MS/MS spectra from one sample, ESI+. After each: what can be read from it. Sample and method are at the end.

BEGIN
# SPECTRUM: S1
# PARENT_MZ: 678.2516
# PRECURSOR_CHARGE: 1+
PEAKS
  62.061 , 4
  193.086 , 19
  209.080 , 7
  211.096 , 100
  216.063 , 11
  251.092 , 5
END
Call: Formula candidates: C29H45NO15P+ (94% of fragment height); C34H41NNaO12+ (94% of fragment height). tR 4.3 min.

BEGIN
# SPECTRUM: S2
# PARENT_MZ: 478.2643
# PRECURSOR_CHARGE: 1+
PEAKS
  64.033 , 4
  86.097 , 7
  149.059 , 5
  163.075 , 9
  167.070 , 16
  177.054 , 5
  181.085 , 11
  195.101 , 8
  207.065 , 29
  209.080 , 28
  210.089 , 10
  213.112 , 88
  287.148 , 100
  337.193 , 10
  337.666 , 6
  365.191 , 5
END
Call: Ion formula probably C22H40NO10+. Another ion of the same compound would help confirm this. tR 4.4 min.
Peaks: 86.097: C5H12N+; 163.075: C10H11O2+; 167.070: C9H11O3+; 177.054: C10H9O3+; 181.085: C10H13O3+; 207.065: C11H11O4+; 209.080: C11H13O4+; 213.112: C11H17O4+; 287.148: C14H23O6+

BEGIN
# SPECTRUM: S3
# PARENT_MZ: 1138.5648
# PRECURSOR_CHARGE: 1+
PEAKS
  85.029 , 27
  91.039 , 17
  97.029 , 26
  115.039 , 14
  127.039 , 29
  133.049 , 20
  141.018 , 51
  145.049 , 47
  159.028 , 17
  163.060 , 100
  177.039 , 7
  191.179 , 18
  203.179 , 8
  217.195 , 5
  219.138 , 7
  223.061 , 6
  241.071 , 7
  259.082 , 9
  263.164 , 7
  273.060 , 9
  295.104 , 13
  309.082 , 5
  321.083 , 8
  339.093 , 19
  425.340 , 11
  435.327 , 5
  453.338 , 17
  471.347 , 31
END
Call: Ion C53H88NO25+, likely [M+NH4]+ of C53H84O25; structure open. tR 4.8 min.
Peaks: 85.029: C4H5O2+; 91.039: C3H7O3+; 97.029: C5H5O2+; 115.039: C5H7O3+; 127.039: C6H7O3+; 133.049: C5H9O4+; 141.018: C6H5O4+; 145.049: C6H9O4+; 159.028: C6H7O5+; 163.060: C6H11O5+; 177.039: C6H9O6+; 191.179: C14H23+; 203.179: C15H23+; 217.195: C16H25+; 219.138: C14H19O2+; 223.061: C11H11O5+; 241.071: C11H13O6+; 259.082: C11H15O7+; 263.164: C16H23O3+; 273.060: C11H13O8+; 295.104: C11H19O9+; 309.082: C11H17O10+; 321.083: C12H17O10+; 339.093: C12H19O11+; 425.340: C29H45O2+; 435.327: C30H43O2+; 453.338: C30H45O3+; 471.347: C30H47O4+

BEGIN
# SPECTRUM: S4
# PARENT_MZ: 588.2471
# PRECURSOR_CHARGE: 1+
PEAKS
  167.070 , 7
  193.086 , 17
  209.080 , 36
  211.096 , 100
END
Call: Formula candidates: C21H43NNaO16+ (83% of fragment height). tR 4.9 min.

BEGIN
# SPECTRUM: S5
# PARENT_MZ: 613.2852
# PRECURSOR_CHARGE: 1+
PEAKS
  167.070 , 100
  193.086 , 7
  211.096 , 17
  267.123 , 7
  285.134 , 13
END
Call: Ion formula probably C30H45O13+. tR 4.9 min.
Peaks: 167.070: C9H11O3+; 193.086: C11H13O3+; 211.096: C11H15O4+; 267.123: C14H19O5+; 285.134: C14H21O6+

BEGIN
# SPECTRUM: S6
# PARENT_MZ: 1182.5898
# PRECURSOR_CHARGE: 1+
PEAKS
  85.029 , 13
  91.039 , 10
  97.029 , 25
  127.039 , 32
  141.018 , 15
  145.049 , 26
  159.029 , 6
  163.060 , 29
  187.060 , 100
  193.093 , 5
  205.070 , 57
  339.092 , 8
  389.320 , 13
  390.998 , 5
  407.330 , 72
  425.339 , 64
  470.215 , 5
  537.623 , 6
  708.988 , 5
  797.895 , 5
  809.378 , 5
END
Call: Ion C55H92NO26+, likely [M+NH4]+ of C55H88O26; structure open. Class: Prenol lipids. tR 5.0 min.
Peaks: 85.029: C4H5O2+; 91.039: C3H7O3+; 97.029: C5H5O2+; 127.039: C6H7O3+; 141.018: C6H5O4+; 145.049: C6H9O4+; 159.029: C6H7O5+; 163.060: C6H11O5+; 187.060: C8H11O5+; 205.070: C8H13O6+; 339.092: C12H19O11+; 389.320: C29H41+; 390.998: C9H11O17+; 407.330: C29H43O+; 809.378: C37H61O19+
Candidates for C55H88O26 [M+NH4]+, with the chance of each: CC(=O)OC1C(O)C(C)OC(OC2C(O)C(C)(C)CC3C4=CCC5C6(C)CCC(OC7OC(C(=O)O)C(O)C(OC8OC(CO)C(O)C8O)C7OC7OC(CO)C(O)C(O)C7O)C(C)(C)C6CCC5(C)C4(C)C(O)C(O)C32CO)C1O 0.05; CC(=O)OC1C(O)C(C)OC(OC2C(O)C3(CO)C(CC2(C)C)C2=CCC4C5(C)CCC(OC6OC(C(=O)O)C(O)C(OC7OC(CO)C(O)C7O)C6OC6OC(CO)C(O)C(O)C6O)C(C)(C)C5CCC4(C)C2(C)C(O)C3O)C1O 0.04; CC(=O)OC1C(OC2OC(C)C(O)C(O)C2O)C(C)(C)CC2C3=CCC4C5(C)CCC(OC6OC(C(=O)O)C(O)C(OC7OC(CO)C(O)C7O)C6OC6OC(CO)C(O)C(O)C6O)C(C)(C)C5CCC4(C)C3(C)C(O)C(O)C21CO 0.03; none of these 0.88

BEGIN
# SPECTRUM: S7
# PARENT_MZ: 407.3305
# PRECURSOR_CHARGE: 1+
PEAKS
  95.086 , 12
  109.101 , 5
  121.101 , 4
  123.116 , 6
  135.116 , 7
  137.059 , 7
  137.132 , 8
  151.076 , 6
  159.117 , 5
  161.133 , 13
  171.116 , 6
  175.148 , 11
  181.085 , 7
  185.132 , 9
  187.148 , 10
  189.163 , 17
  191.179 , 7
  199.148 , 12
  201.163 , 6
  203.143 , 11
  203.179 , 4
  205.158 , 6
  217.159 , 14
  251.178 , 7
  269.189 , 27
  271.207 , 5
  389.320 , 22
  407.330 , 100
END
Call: Ion formula probably C29H43O+. tR 5.0 min.
Peaks: 95.086: C7H11+; 109.101: C8H13+; 121.101: C9H13+; 123.116: C9H15+; 135.116: C10H15+; 137.132: C10H17+; 159.117: C12H15+; 161.133: C12H17+; 171.116: C13H15+; 175.148: C13H19+; 185.132: C14H17+; 187.148: C14H19+; 189.163: C14H21+; 191.179: C14H23+; 199.148: C15H19+; 201.163: C15H21+; 203.143: C14H19O+; 203.179: C15H23+; 205.158: C14H21O+; 217.159: C15H21O+; 389.320: C29H41+ loss of H2O; 407.330: C29H43O+ precursor

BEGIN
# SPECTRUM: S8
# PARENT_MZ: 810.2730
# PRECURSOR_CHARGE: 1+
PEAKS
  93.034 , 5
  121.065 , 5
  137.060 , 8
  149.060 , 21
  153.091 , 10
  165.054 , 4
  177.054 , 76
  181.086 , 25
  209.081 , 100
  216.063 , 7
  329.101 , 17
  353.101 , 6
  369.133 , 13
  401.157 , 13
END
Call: Small ions: 121.065 C8H9O+, 93.034 C6H5O+. tR 5.0 min.

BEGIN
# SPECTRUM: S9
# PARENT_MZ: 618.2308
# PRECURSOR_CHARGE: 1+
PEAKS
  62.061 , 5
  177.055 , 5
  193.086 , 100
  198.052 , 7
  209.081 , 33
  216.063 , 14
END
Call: Formula candidates: C32H37NNaO10+ (89% of fragment height). tR 5.0 min.

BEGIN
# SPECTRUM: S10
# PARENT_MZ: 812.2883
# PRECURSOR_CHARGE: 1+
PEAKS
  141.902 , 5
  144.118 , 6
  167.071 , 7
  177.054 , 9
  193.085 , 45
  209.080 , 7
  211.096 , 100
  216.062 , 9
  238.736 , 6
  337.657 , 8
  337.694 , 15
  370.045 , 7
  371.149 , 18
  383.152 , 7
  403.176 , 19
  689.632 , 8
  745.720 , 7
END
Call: Ion formula probably C42H47NNaO14+. Another ion of the same compound would help confirm this. tR 5.1 min.
Peaks: 167.071: C9H11O3+; 177.054: C10H9O3+; 193.085: C11H13O3+; 209.080: C11H13O4+; 211.096: C11H15O4+; 216.062: C10H11NNaO3+; 371.149: C21H23O6+; 403.176: C22H27O7+

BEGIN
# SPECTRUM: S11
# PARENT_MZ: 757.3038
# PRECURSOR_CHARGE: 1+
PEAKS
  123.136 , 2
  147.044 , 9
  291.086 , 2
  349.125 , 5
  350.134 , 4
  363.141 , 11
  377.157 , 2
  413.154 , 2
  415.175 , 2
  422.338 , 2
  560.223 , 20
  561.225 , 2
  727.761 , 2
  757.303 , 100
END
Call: Formula candidates: C37H50NaO15+ (90% of fragment height). The first would be C37H50O15 as [M+Na]+. If C37H50NaO15+: fragments: 415.175 C23H27O7+, 413.154 C30H21O2+, 377.157 C18H26NaO7+, 363.141 C17H24NaO7+, 349.125 C16H22NaO7+, 291.086 C15H15O6+, 147.044 C9H7O2+. tR 5.3 min.

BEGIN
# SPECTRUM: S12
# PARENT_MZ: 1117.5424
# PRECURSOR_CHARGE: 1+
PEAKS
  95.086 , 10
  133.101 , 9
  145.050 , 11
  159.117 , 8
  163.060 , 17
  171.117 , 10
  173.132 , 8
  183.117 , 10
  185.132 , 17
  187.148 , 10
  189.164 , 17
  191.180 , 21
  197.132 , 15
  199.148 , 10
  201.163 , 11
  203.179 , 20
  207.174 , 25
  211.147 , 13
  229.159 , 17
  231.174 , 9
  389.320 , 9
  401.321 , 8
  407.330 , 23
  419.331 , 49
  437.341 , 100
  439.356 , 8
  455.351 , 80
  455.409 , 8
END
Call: Tentatively C=C(C)C(=O)OC1C(OC(C)=O)C2(CO)C(O)CC3(C)C(=CCC4C5(C)CCC(OC6OC(C(=O)O)C(OC7OC(CO)C(O)C(O)C7O)C(O)C6OC6OC(CO)C(O)C(O)C6O)C(C)(CO)C5CCC43C)C2CC1(C)C or a related isomer (C54H84O24, [M+H]+). Class: Prenol lipids. tR 5.5 min.
Peaks: 95.086: C7H11+; 133.101: C10H13+; 145.050: C6H9O4+; 159.117: C12H15+; 163.060: C6H11O5+; 171.117: C13H15+; 173.132: C13H17+; 183.117: C14H15+; 185.132: C14H17+; 187.148: C14H19+; 189.164: C14H21+; 191.180: C14H23+; 197.132: C15H17+; 199.148: C15H19+; 203.179: C15H23+; 207.174: C14H23O+; 229.159: C16H21O+; 231.174: C16H23O+; 389.320: C29H41+; 401.321: C30H41+; 407.330: C29H43O+; 419.331: C30H43O+; 437.341: C30H45O2+; 439.356: C30H47O2+; 455.351: C30H47O3+; 455.409: C28H55O4+

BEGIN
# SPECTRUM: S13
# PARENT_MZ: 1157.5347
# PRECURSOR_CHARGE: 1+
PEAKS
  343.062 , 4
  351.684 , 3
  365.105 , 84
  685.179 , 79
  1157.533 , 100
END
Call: Ion formula probably C54H86NaO25+. tR 5.5 min.
Peaks: 365.105: C12H22NaO11+; 685.179: C24H38NaO21+; 1157.533: C54H86NaO25+ precursor
Candidates for C54H86O25 [M+Na]+, with the chance of each: CC1OC(OC2C(CO)OC(OCC3OC(OC(=O)C45CCC(C)(C)CC4C4=CCC6C7(C)CC(O)C(O)C(C)(C(=O)O)C7CCC6(C)C4(C)CC5)C(OC4OC(CO)C(O)C(O)C4O)C(O)C3O)C(O)C2O)C(O)C(O)C1O 0.04; Glanduloside A, CC1(C)CCC2(C(=O)OC3OC(COC4OC(CO)C(O)C(O)C4O)C(O)C(OC4OC(CO)C(O)C(O)C4O)C3O)CCC3(C)C(=CCC4C5(C)CCC(O)C(C)(C(=O)OC6OC(CO)C(O)C(O)C6O)C5CCC43C)C2C1 0.03; CC1(C)CCC2(C(=O)OC3OC(COC4OC(CO)C(O)C(O)C4O)C(O)C(O)C3O)CCC3(C)C(=CCC4C5(C)CCC(OC6OC(C(=O)O)C(O)C(O)C6OC6OC(CO)C(O)C(O)C6O)C(C)(CO)C5CCC43C)C2C1 0.03; none of these 0.90

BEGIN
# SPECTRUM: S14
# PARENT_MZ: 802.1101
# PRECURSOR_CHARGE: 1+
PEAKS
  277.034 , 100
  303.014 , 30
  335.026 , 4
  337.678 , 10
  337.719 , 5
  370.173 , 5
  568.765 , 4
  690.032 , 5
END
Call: Ion C34H28NO22+, likely [M+NH4]+ of C34H24O22; structure open. Class: Tannins. tR 5.5 min.
Peaks: 277.034: C13H9O7+; 335.026: C11H11O12+
Candidates for C34H24O22 [M+NH4]+, with the chance of each: Pedunculagin, O=C1OCC2OC(O)C3OC(=O)c4cc(O)c(O)c(O)c4-c4c(cc(O)c(O)c4O)C(=O)OC3C2OC(=O)c2cc(O)c(O)c(O)c2-c2c1cc(O)c(O)c2O 0.33; none of these 0.67

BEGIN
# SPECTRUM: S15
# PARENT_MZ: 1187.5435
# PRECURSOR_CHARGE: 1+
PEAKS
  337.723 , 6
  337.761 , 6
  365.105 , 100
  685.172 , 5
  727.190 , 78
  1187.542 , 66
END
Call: Ion C55H88NaO26+, likely [M+Na]+ of C55H88O26; structure open. Another ion of the same compound would help confirm this. tR 5.8 min.
Peaks: 365.105: C12H22NaO11+; 727.190: C26H40NaO22+; 1187.542: C55H88NaO26+ precursor

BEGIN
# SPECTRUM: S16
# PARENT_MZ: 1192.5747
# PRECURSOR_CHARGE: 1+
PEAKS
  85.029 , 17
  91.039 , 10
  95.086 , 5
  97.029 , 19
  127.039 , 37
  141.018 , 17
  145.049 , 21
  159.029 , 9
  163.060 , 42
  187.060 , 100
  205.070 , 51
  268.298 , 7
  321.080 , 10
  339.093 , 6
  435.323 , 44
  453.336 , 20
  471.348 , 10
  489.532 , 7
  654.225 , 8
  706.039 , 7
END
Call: Ion formula probably C54H91NNaO26+. Another ion of the same compound would help confirm this. tR 5.9 min.
Peaks: 85.029: C4H5O2+; 91.039: C3H7O3+; 95.086: C7H11+; 97.029: C5H5O2+; 127.039: C6H7O3+; 141.018: C6H5O4+; 145.049: C6H9O4+; 159.029: C6H7O5+; 163.060: C6H11O5+; 187.060: C8H11O5+; 205.070: C8H13O6+; 321.080: C10H18NaO10+; 339.093: C12H19O11+; 435.323: C28H44NaO2+; 453.336: C30H45O3+; 471.348: C30H47O4+

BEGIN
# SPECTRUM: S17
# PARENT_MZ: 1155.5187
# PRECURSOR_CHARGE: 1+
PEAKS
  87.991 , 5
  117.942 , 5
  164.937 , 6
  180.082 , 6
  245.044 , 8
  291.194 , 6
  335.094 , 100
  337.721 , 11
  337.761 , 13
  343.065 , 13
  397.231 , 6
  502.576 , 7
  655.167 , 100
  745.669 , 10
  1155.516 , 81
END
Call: Ion formula probably C54H84NaO25+. tR 5.9 min.

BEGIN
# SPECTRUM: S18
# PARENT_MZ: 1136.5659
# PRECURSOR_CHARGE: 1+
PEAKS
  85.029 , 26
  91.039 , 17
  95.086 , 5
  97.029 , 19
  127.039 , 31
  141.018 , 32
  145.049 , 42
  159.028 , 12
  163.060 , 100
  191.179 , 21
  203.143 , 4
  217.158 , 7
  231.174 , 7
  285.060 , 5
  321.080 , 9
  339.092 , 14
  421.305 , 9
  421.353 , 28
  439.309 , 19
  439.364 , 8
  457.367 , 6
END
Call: Small ions: 127.039 C6H7O3+, 97.029 C5H5O2+, 95.086 C7H11+, 91.039 C3H7O3+, 85.029 C4H5O2+. tR 6.0 min.

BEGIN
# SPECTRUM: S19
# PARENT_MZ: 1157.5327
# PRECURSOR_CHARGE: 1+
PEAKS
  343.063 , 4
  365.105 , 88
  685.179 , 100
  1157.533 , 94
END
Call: Ion formula probably C54H86NaO25+. tR 6.1 min.
Peaks: 343.063: C12H16NaO10+; 365.105: C12H22NaO11+; 685.179: C24H38NaO21+; 1157.533: C54H86NaO25+ precursor
Candidates for C54H86O25 [M+Na]+, with the chance of each: CC1OC(OC2C(CO)OC(OCC3OC(OC(=O)C45CCC(C)(C)CC4C4=CCC6C7(C)CC(O)C(O)C(C)(C(=O)O)C7CCC6(C)C4(C)CC5)C(OC4OC(CO)C(O)C(O)C4O)C(O)C3O)C(O)C2O)C(O)C(O)C1O 0.04; Glanduloside A, CC1(C)CCC2(C(=O)OC3OC(COC4OC(CO)C(O)C(O)C4O)C(O)C(OC4OC(CO)C(O)C(O)C4O)C3O)CCC3(C)C(=CCC4C5(C)CCC(O)C(C)(C(=O)OC6OC(CO)C(O)C(O)C6O)C5CCC43C)C2C1 0.03; CC1(C)CCC2(C(=O)OC3OC(COC4OC(CO)C(O)C(O)C4O)C(O)C(O)C3O)CCC3(C)C(=CCC4C5(C)CCC(OC6OC(C(=O)O)C(O)C(O)C6OC6OC(CO)C(O)C(O)C6O)C(C)(CO)C5CCC43C)C2C1 0.03; none of these 0.90

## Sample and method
Source: Camellia japonica
Instrument: Orbitrap Fusion
Study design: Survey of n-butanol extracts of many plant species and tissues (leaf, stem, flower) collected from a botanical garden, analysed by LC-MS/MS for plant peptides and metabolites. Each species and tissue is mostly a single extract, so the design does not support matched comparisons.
Material: flower
Setting: botanical garden, adult live plants
Title: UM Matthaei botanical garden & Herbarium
Keywords: Plant peptides
